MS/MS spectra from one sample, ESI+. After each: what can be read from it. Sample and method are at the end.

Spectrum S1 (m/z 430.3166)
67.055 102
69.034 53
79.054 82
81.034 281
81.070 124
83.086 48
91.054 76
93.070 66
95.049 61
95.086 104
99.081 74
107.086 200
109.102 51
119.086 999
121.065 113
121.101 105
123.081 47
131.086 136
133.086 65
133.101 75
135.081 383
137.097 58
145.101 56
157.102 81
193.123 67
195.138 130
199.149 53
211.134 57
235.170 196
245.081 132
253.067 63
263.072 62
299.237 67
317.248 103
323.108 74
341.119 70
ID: Tentative composition C23H44NO6+. Estimated probability 0.63. Eluted at 298 s.
Assigned peaks: 67.055 C5H7+ | 69.034 C4H5O+ | 79.054 C6H7+ | 81.034 C5H5O+ | 81.070 C6H9+ | 83.086 C6H11+ | 91.054 C7H7+ | 93.070 C7H9+ | 95.049 C6H7O+ | 95.086 C7H11+ | 99.081 C6H11O+ | 107.086 C8H11+ | 109.102 C8H13+ | 119.086 C9H11+ | 121.065 C8H9O+ | 121.101 C9H13+ | 123.081 C8H11O+ | 131.086 C10H11+ | 133.101 C10H13+ | 135.081 C9H11O+ | 137.097 C9H13O+ | 145.101 C11H13+ | 157.102 C12H13+ | 193.123 C12H17O2+ | 195.138 C12H19O2+ | 199.149 C15H19+ | 211.134 C12H19O3+ | 235.170 C15H23O2+ | 299.237 C21H31O+ | 317.248 C21H33O2+

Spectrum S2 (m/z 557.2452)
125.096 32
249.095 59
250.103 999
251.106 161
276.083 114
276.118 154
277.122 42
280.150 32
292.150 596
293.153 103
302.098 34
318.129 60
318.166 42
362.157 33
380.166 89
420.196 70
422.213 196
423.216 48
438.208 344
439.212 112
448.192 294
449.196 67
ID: [M+H]+ of C33H33FN2O5; a weak lead is O-Hydroxyatorvastatin lactone, CC(C)c1c(C(=O)Nc2ccccc2O)c(-c2ccccc2)c(-c2ccc(F)cc2)n1CCC1CC(O)CC(=O)O1 or something close to it. Estimated probability 0.50. Eluted at 300 s.
Assigned peaks: 250.103 C17H13FN+ | 276.118 C19H15FN+ | 292.150 C20H19FN+ | 318.166 C22H21FN+
Ranked candidates for C33H33FN2O5 [M+H]+: O-Hydroxyatorvastatin lactone, CC(C)c1c(C(=O)Nc2ccccc2O)c(-c2ccccc2)c(-c2ccc(F)cc2)n1CCC1CC(O)CC(=O)O1 0.20 | P-Hydroxyatorvastatin lactone, CC(C)c1c(C(=O)Nc2ccc(O)cc2)c(-c2ccccc2)c(-c2ccc(F)cc2)n1CCC1CC(O)CC(=O)O1 0.09 | other 0.71

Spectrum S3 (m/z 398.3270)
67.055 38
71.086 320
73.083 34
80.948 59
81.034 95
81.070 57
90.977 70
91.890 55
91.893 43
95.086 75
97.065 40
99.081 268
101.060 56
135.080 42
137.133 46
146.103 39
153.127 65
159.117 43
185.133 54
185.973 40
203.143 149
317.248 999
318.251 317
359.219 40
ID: C23H44NO4+; most likely C23H40O4 as [M+NH4]+. No structure assigned. Estimated probability 0.84. Eluted at 309 s.
Assigned peaks: 71.086 C5H11+ | 81.034 C5H5O+ | 81.070 C6H9+ | 95.086 C7H11+ | 99.081 C6H11O+ | 101.060 C5H9O2+ | 135.080 C9H11O+ | 137.133 C10H17+ | 153.127 C10H17O+ | 159.117 C12H15+ | 185.133 C14H17+ | 203.143 C14H19O+ | 317.248 C21H33O2+

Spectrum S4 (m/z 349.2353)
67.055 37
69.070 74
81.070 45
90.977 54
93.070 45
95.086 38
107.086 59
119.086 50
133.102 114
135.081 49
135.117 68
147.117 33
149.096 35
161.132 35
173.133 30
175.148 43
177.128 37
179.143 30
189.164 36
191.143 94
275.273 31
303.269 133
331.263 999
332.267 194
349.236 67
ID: Tentative composition C19H34NaO4+. Much of the strong signal is not assigned to this ion. Eluted at 314 s.

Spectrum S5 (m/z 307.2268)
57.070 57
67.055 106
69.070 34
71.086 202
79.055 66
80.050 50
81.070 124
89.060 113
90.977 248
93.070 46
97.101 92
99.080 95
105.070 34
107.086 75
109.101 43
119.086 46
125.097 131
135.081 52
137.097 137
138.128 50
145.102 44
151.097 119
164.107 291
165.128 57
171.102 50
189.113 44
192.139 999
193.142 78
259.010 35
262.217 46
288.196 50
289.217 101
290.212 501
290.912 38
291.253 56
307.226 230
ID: Tentative composition C19H31O3+. Much of the strong signal is not assigned to this ion. Eluted at 315 s.

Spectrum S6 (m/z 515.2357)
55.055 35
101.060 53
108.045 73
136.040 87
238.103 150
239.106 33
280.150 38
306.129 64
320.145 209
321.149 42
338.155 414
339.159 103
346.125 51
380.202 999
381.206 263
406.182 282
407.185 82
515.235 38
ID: C31H32FN2O4+; most likely C31H31FN2O4 as [M+H]+. No structure assigned. Estimated probability 0.85. Eluted at 319 s.
Assigned peaks: 101.060 C5H9O2+ | 108.045 C6H6NO+ | 136.040 C7H6NO2+ | 238.103 C16H13FN+ | 346.125 C22H17FNO2+ | 515.235 C31H32FN2O4+ (precursor)
Ranked candidates for C31H31FN2O4 [M+H]+: CC(C)c1c(C(=O)Nc2ccc(O)cc2)c(-c2ccccc2)c(-c2ccc(F)cc2)n1CCCCC(=O)O (in silico) 0.16 | other 0.84

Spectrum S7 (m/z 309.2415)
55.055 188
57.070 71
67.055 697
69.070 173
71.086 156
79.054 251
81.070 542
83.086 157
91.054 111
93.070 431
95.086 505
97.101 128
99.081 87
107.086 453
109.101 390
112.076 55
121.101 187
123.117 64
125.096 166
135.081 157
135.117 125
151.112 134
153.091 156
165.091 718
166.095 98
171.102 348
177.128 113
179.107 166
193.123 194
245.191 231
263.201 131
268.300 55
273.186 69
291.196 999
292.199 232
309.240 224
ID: The ion is C19H33O3+. Estimated probability 1.00. Eluted at 321 s.
Assigned peaks: 55.055 C4H7+ | 57.070 C4H9+ | 67.055 C5H7+ | 69.070 C5H9+ | 71.086 C5H11+ | 79.054 C6H7+ | 81.070 C6H9+ | 83.086 C6H11+ | 91.054 C7H7+ | 93.070 C7H9+ | 95.086 C7H11+ | 97.101 C7H13+ | 99.081 C6H11O+ | 107.086 C8H11+ | 109.101 C8H13+ | 121.101 C9H13+ | 123.117 C9H15+ | 125.096 C8H13O+ | 135.081 C9H11O+ | 135.117 C10H15+ | 151.112 C10H15O+ | 153.091 C9H13O2+ | 165.091 C10H13O2+ | 171.102 C9H15O3+ | 177.128 C12H17O+ | 179.107 C11H15O2+ | 193.123 C12H17O2+ | 245.191 C17H25O+ | 263.201 C17H27O2+ | 309.240 C19H33O3+ (precursor)

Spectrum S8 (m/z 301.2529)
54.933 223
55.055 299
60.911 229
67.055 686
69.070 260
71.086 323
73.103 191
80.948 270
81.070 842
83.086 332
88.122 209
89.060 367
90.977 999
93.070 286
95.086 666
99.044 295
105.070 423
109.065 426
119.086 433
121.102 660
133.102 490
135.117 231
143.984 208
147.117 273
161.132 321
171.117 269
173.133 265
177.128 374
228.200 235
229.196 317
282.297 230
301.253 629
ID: Tentative composition C21H33O+. Estimated probability 0.87. Eluted at 324 s.
Assigned peaks: 55.055 C4H7+ | 67.055 C5H7+ | 69.070 C5H9+ | 71.086 C5H11+ | 81.070 C6H9+ | 83.086 C6H11+ | 93.070 C7H9+ | 95.086 C7H11+ | 105.070 C8H9+ | 109.065 C7H9O+ | 119.086 C9H11+ | 121.102 C9H13+ | 133.102 C10H13+ | 135.117 C10H15+ | 147.117 C11H15+ | 161.132 C12H17+ | 171.117 C13H15+ | 173.133 C13H17+ | 177.128 C12H17O+ | 229.196 C17H25+ | 301.253 C21H33O+ (precursor)
Ranked candidates for C21H32O [M+H]+: Allylestrenol, C=CCC1(O)CCC2C3CCC4=CCCCC4C3CCC21C 0.30 | C=CC1CCC2C3CC=C4CC(O)CCC4(C)C3CC(C)C12 0.12 | C=CC1CCC2C3CC=C4CC(O)CCC4(C)C3CCC12C 0.06 | other 0.52

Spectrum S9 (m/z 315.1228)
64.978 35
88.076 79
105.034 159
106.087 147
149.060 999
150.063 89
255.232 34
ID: [M+H]+ of C18H18O5, probably Diethylene glycol dibenzoate, O=C(OCCOCCOC(=O)c1ccccc1)c1ccccc1. Estimated probability 0.82. Eluted at 326 s.
Assigned peaks: 105.034 C7H5O+ benzoyl | 149.060 C9H9O2+
Ranked candidates for C18H18O5 [M+H]+: Diethylene glycol dibenzoate, O=C(OCCOCCOC(=O)c1ccccc1)c1ccccc1 0.82 | other 0.18

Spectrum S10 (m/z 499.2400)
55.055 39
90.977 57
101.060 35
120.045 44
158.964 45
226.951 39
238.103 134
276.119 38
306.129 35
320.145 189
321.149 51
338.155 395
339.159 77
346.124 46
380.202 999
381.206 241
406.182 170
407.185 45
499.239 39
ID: [M+H]+ of C31H31FN2O3, probably CC(C)c1c(C(=O)Nc2ccccc2)c(-c2ccccc2)c(-c2ccc(F)cc2)n1CCCCC(=O)O. Estimated probability 0.74. Eluted at 326 s.
Assigned peaks: 120.045 C7H6NO+ | 238.103 C16H13FN+ | 346.124 C22H17FNO2+ | 499.239 C31H32FN2O3+ (precursor)
Ranked candidates for C31H31FN2O3 [M+H]+: CC(C)c1c(C(=O)Nc2ccccc2)c(-c2ccccc2)c(-c2ccc(F)cc2)n1CCCCC(=O)O 0.74 | other 0.26

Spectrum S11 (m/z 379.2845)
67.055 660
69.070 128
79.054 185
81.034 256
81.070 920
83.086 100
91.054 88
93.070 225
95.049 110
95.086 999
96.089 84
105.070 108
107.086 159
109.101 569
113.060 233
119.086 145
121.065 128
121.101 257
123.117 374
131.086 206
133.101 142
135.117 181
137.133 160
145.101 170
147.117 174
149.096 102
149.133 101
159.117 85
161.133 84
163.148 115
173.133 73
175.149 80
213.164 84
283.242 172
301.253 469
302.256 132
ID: Tentative composition C23H39O4+. Eluted at 330 s.
Assigned peaks: 67.055 C5H7+ | 69.070 C5H9+ | 79.054 C6H7+ | 81.034 C5H5O+ | 81.070 C6H9+ | 83.086 C6H11+ | 91.054 C7H7+ | 93.070 C7H9+ | 95.049 C6H7O+ | 95.086 C7H11+ | 105.070 C8H9+ | 107.086 C8H11+ | 109.101 C8H13+ | 113.060 C6H9O2+ | 119.086 C9H11+ | 121.065 C8H9O+ | 121.101 C9H13+ | 123.117 C9H15+ | 131.086 C10H11+ | 133.101 C10H13+ | 135.117 C10H15+ | 137.133 C10H17+ | 145.101 C11H13+ | 147.117 C11H15+ | 149.096 C10H13O+ | 149.133 C11H17+ | 159.117 C12H15+ | 161.133 C12H17+ | 163.148 C12H19+ | 173.133 C13H17+ | 175.149 C13H19+ | 283.242 C21H31+ | 301.253 C21H33O+

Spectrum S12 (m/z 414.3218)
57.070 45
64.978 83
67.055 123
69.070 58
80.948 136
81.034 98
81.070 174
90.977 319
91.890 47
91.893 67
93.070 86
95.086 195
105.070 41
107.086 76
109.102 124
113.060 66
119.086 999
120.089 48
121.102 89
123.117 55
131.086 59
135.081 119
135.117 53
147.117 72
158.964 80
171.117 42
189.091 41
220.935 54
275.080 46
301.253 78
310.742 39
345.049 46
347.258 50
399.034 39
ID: Tentative composition C23H44NO5+. Estimated probability 0.68. Eluted at 333 s.
Assigned peaks: 57.070 C4H9+ | 67.055 C5H7+ | 69.070 C5H9+ | 81.034 C5H5O+ | 81.070 C6H9+ | 93.070 C7H9+ | 95.086 C7H11+ | 105.070 C8H9+ | 107.086 C8H11+ | 109.102 C8H13+ | 113.060 C6H9O2+ | 119.086 C9H11+ | 121.102 C9H13+ | 123.117 C9H15+ | 131.086 C10H11+ | 135.081 C9H11O+ | 135.117 C10H15+ | 147.117 C11H15+ | 171.117 C13H15+ | 189.091 C12H13O2+ | 301.253 C21H33O+ | 347.258 C22H35O3+

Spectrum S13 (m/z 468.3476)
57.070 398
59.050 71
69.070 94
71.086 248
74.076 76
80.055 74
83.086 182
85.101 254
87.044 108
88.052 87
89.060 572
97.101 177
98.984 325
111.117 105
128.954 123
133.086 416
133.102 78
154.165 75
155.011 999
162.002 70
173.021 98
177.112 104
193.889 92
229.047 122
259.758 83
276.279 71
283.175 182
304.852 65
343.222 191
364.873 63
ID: Tentative composition C30H46NO3+. Estimated probability 0.75. Eluted at 342 s.
Assigned peaks: 57.070 C4H9+ | 59.050 C3H7O+ | 69.070 C5H9+ | 71.086 C5H11+ | 83.086 C6H11+ | 85.101 C6H13+ | 87.044 C4H7O2+ | 97.101 C7H13+ | 111.117 C8H15+ | 133.102 C10H13+

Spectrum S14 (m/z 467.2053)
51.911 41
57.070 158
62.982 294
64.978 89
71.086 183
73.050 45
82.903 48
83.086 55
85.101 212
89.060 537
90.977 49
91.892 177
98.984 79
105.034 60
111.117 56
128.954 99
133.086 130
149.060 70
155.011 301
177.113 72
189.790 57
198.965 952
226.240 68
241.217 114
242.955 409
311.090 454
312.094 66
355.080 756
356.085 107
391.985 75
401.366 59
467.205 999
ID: Fragments with one fitting formula: 133.086 C6H13O3+, 111.117 C8H15+, 89.060 C4H9O2+, 85.101 C6H13+, 83.086 C6H11+, 71.086 C5H11+, 57.070 C4H9+. Eluted at 350 s.

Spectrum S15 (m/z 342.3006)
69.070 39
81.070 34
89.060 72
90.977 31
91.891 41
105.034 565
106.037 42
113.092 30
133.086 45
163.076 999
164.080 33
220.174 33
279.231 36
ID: Tentative composition C20H40NO3+. Eluted at 354 s.

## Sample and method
Sample origin: Homo sapiens
Instrument: Q Exactive
Study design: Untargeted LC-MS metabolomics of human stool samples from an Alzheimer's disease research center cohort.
This injection: material: stool
Title: U19 Stanford ADRC Samples
